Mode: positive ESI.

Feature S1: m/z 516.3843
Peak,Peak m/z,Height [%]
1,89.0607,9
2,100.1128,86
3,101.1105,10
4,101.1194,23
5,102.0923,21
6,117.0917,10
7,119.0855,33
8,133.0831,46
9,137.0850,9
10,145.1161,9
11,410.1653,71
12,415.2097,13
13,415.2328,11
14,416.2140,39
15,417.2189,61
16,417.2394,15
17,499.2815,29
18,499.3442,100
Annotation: Fragments with one fitting formula: 119.0855 C9H11+, 102.0923 C5H12NO+, 100.1128 C6H14N+, 89.0607 C4H9O2+. No formula scored well. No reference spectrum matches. Elutes at 34 s.

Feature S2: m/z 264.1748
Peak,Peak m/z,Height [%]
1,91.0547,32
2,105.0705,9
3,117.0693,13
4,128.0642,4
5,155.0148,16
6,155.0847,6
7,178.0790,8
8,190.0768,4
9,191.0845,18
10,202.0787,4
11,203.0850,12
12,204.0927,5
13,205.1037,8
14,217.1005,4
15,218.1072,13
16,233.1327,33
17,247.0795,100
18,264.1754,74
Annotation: Precursor loses CH5N to 233.1327. Fragments with one fitting formula: 105.0705 C8H9+, 91.0547 C7H7+. No formula scored well. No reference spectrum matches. Elutes at 36 s.

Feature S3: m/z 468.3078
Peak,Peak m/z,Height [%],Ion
1,86.0975,3,
2,100.1114,2,
3,125.0013,4,
4,133.0860,4,C6H13O3+
5,184.0724,88,C5H15NO4P+
6,239.1468,8,
7,274.2740,6,C16H36NO2+
8,283.1747,7,
9,339.0376,4,
10,395.0965,5,
11,414.3336,2,
12,427.1573,3,
13,433.3368,8,
14,450.3047,6,
15,451.1611,10,
16,451.3276,2,
17,451.3640,4,
18,468.3080,100,precursor
Annotation: Composition C22H47NO7P+; not identified further. Class: Glycerophospholipids. This scan alone may not settle the call. Confidence 0.95. Elutes at 58 s.

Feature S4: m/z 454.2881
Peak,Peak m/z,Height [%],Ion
1,216.0648,2,
2,282.2801,8,C18H36NO+
3,313.2742,75,C19H37O3+
4,393.2368,6,
5,436.2809,26,C21H43NO6P+ (H2O lost)
6,454.2941,100,precursor
Annotation: Tentatively the lipid LPE 16:0 (C21H44NO7P, [M+H]+). Confidence 0.61. Elutes at 105 s.

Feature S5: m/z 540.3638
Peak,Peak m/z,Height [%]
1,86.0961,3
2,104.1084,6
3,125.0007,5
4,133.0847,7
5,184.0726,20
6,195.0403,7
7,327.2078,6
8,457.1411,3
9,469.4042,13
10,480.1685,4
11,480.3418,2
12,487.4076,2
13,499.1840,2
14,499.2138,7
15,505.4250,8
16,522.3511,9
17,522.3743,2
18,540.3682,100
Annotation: Tentative composition C26H55NO8P+. Elutes at 113 s.

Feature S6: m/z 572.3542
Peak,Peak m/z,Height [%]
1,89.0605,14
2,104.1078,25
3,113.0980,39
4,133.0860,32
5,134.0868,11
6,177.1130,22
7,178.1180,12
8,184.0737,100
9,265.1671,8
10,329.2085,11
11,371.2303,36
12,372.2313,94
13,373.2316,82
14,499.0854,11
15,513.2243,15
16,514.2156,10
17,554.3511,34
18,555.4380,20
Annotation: Fragments with one fitting formula: 104.1078 C5H14NO+, 89.0605 C4H9O2+. No formula scored well. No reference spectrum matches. Elutes at 116 s.

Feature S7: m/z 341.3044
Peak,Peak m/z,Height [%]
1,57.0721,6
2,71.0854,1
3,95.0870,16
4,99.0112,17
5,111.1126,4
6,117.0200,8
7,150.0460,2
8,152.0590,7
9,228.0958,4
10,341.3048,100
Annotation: C21H41O3+; most likely C21H40O3 as [M+H]+. No structure assigned. Elutes at 224 s.

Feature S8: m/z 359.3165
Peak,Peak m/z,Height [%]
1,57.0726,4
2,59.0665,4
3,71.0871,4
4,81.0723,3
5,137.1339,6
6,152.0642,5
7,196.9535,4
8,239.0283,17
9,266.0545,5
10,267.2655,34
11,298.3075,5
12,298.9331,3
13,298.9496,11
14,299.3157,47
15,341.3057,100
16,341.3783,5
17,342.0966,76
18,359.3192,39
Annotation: Tentative composition C21H43O4+. This scan alone may not settle the call. Elutes at 225 s.

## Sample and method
Organism or sample type: Homo sapiens
Study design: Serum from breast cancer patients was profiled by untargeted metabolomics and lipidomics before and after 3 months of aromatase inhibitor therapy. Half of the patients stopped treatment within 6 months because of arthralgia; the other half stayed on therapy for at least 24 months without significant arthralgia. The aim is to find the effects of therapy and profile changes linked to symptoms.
Material: serum
Clinical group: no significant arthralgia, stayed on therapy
Method: positive mode
Treatment: aromatase inhibitor therapy
Time: 3 months
Data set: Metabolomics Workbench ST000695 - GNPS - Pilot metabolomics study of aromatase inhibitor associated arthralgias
